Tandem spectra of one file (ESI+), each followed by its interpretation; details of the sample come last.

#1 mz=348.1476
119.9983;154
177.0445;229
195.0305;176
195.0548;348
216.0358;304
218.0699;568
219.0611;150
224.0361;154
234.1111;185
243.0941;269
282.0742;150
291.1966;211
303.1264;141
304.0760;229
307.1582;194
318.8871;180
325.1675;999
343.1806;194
Losses from the precursor: CH3NO to 303.1264. Eluted at 7.0 min.

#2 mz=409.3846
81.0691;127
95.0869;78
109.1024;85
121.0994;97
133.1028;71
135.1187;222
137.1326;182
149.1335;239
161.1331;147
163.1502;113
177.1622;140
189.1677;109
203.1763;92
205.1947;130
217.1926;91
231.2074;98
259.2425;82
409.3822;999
The ion is C30H49+. Eluted at 7.0 min.

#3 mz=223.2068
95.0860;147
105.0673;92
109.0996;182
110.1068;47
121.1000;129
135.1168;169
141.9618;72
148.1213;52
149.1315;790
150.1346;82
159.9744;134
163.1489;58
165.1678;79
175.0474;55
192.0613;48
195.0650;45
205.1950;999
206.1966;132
The ion is C15H27O+. A better scan would help confirm this. Eluted at 7.0 min.

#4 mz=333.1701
121.1015;43 [C9H13+]
131.0501;143 [C9H7O+]
132.0518;38
149.0600;85 [C9H9O2+]
189.0554;999 [C11H9O3+]
190.0563;88
224.0042;27
229.0878;57
231.0996;490
232.0986;40
288.9011;33
289.0710;31
291.0588;49
299.0953;49
308.0933;30
310.0870;31
311.0865;30
331.2384;31
Tentative composition C19H25O5+. Another ion of the same compound would help confirm this. (p = 0.59). Eluted at 7.0 min.

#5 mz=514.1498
121.1018;24 [C9H13+]
135.1144;26
149.1306;20
189.0573;83
216.0662;36 [C12H10NO3+]
243.1004;89
243.2142;24
244.0616;244 [C13H10NO4+]
245.0658;49
261.2213;90
272.0562;564 [C14H10NO5+]
273.0641;521 [C14H11NO5+•]
274.0691;118
353.2701;73
354.2679;21
471.1895;32
472.1769;21
514.1504;999 [C29H24NO8+ (precursor)]
Tentative composition C29H24NO8+. (p = 0.61). Eluted at 7.0 min.
Ranked candidates for C29H23NO8 [M+H]+: 12% COc1ccc2ccc(=O)oc2c1C=CC1(C)COc2c(ccc3c(=O)c4c(O)cc(O)cc4n(C)c23)O1 (in silico); 88% none of these

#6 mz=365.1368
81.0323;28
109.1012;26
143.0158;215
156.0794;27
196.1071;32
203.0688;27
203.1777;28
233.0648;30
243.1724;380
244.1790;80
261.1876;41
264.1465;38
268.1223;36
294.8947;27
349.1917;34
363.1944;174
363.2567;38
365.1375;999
The ion is C20H22NaO5+. Another ion of the same compound would help confirm this. Eluted at 7.1 min.

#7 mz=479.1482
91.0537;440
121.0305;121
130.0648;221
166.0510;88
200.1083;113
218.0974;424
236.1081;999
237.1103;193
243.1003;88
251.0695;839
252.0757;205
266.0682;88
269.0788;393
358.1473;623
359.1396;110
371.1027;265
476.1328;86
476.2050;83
The ion is C28H24NaO6+. A better scan would help confirm this. Much of the strong signal is not assigned to this ion. Eluted at 7.1 min.

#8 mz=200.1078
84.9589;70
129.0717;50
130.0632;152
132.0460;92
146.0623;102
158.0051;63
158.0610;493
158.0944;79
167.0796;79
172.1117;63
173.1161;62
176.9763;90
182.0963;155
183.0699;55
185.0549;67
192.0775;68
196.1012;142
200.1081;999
The ion is C13H14NO+. Eluted at 7.2 min.

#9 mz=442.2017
158.0606;102 [C10H8NO+]
182.0999;31
200.1073;999 [C13H14NO+]
201.1104;100
243.1017;24
320.0930;115 [C19H14NO4+]
321.0949;22
442.2045;24 [C28H28NO4+ (precursor)]
Tentative composition C28H28NO4+. (p = 0.50). Eluted at 7.2 min.

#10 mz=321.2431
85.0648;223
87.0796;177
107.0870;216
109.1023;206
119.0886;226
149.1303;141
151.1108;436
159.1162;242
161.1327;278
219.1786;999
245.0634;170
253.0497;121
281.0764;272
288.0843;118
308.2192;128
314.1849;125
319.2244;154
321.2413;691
Tentative composition C20H33O3+. Eluted at 7.3 min.

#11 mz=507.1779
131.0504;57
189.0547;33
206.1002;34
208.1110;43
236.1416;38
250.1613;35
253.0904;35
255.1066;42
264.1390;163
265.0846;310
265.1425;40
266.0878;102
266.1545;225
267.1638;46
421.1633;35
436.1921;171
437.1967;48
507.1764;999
Tentative composition C30H28NaO6+. A better scan would help confirm this. Eluted at 7.5 min.

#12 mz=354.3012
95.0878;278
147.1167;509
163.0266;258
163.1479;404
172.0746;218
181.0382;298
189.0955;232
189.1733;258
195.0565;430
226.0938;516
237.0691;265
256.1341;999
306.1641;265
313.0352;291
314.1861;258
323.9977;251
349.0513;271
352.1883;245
Tentative composition C21H40NO3+. Much of the strong signal is not assigned to this ion. Eluted at 7.5 min.

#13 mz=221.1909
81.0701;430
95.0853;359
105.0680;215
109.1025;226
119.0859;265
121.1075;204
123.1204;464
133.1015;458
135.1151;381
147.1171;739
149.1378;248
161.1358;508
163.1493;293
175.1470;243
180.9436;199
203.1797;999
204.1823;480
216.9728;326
Losses from the precursor: H2O to 203.1797. Low-mass fragments fit 147.1171 C11H15+, 133.1015 C10H13+, 119.0859 C9H11+, 95.0853 C7H11+, 81.0701 C6H9+. Eluted at 7.5 min.

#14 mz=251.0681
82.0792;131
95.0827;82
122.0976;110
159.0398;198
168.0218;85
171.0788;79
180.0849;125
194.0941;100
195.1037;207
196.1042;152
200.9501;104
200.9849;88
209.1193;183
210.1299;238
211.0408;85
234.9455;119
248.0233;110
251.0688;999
The ion is C14H12NaO3+. Another ion of the same compound would help confirm this. Much of the strong signal is not assigned to this ion. Eluted at 7.5 min.

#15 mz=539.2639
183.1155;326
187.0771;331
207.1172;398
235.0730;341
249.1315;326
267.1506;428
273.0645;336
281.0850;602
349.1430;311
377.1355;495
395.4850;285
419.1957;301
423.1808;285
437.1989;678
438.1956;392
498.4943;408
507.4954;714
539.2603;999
Tentative composition C31H39O8+. A better scan would help confirm this. Eluted at 7.5 min.

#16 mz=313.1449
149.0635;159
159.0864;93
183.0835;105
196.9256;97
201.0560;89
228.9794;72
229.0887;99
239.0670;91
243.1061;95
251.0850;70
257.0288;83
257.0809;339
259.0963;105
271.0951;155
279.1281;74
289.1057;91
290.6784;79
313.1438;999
Tentative composition C19H21O4+. Eluted at 7.5 min.

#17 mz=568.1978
203.0687;58
266.1559;27
268.0612;73 [C15H10NO4+]
286.0760;25
294.0771;122 [C17H12NO4+]
308.0915;37
309.1031;62
310.1112;26
323.1183;63
324.1244;999 [C19H18NO4+]
325.1262;114
326.1329;24
337.1019;47
338.1024;27
566.1867;34
568.1986;522 [C33H30NO8+ (precursor)]
Tentatively Cn1c2c(OC3c4c(ccc5ccc(=O)oc45)OC(C)(C)C3O)cccc2c(=O)c2c(O)cc3c(c21)C=CC(C)(C)O3 (C33H29NO8, [M+H]+). Likely class: Quinolines and derivatives. (p = 0.61). Eluted at 7.6 min.
Ranked candidates for C33H29NO8 [M+H]+: 61% Cn1c2c(OC3c4c(ccc5ccc(=O)oc45)OC(C)(C)C3O)cccc2c(=O)c2c(O)cc3c(c21)C=CC(C)(C)O3; 39% none of these

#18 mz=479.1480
109.0955;44
156.0875;37
229.0914;54
242.1276;57
250.1630;118
251.0685;999 [C14H12NaO3+]
252.0687;204
252.0945;57
253.0858;65 [C16H13O3+]
269.0771;223
270.0810;57
275.0695;56
292.0905;69
300.1339;44
371.0998;58
400.0431;49
432.0840;50
476.2355;47
The ion is C28H24NaO6+. A better scan would help confirm this. (p = 0.97). Eluted at 7.6 min.

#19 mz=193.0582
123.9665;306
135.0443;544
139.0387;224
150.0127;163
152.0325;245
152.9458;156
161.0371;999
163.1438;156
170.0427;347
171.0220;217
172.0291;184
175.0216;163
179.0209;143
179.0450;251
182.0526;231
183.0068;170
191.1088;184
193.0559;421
Low-mass fragments fit 139.0387 C7H7O3+. Eluted at 7.7 min.

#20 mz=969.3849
131.0474;24
189.0560;528
190.0577;52
203.0708;134 [C12H11O3+]
229.0856;76 [C14H13O3+]
230.0915;23
231.0987;21
255.1031;87
269.1161;26
283.1334;178 [C18H19O3+]
284.1427;36
309.1504;47
377.1011;35
389.1019;26
485.1981;999 [C30H29O6+]
486.2007;281
487.1993;67
507.1722;81
Tentative composition C60H57O12+. Another ion of the same compound would help confirm this. (p = 0.62). Eluted at 7.8 min.

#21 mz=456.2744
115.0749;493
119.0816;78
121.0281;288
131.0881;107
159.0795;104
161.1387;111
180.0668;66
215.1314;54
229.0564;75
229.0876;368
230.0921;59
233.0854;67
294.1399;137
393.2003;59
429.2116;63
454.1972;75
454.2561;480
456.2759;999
Low-mass fragments fit 121.0281 C7H5O2+, 119.0816 C4H11N2O2+. Eluted at 7.9 min.

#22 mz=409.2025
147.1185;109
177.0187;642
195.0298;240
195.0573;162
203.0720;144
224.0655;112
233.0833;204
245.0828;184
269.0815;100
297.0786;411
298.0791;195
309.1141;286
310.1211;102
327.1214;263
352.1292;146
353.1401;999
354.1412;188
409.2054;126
Tentatively 6,8-Diprenylnaringenin, CC(C)=CCc1c(O)c(CC=C(C)C)c2c(c1O)C(=O)CC(c1ccc(O)cc1)O2 or a related isomer (C25H28O5, [M+H]+). Eluted at 7.9 min.

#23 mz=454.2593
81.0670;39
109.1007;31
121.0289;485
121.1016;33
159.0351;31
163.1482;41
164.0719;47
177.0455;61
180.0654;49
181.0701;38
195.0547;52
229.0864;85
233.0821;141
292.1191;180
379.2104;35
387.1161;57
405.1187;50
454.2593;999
Low-mass fragments fit 163.1482 C12H19+, 121.1016 C9H13+. Eluted at 8.0 min.

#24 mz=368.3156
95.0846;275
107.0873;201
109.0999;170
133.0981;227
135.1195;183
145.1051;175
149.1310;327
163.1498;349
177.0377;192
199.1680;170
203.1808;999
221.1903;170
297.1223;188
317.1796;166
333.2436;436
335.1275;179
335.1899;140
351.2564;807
Tentative composition C22H42NO3+. A better scan would help confirm this. Much of the strong signal is not assigned to this ion. Eluted at 8.1 min.

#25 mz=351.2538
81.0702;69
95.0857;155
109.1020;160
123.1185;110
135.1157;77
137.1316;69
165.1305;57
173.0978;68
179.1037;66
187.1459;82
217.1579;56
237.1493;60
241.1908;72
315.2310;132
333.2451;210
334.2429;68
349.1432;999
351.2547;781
C21H35O4+; most likely C21H34O4 as [M+H]+. No structure assigned. Eluted at 8.1 min.

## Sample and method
Organism: Citrus sinensis
Instrument: maXis 4G
Preparation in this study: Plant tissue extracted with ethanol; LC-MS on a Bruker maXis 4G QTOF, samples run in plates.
Strain: Hamlin
Genotype: rootstock: Swingle
Hlb disease rating: 3
Material: Roots
Data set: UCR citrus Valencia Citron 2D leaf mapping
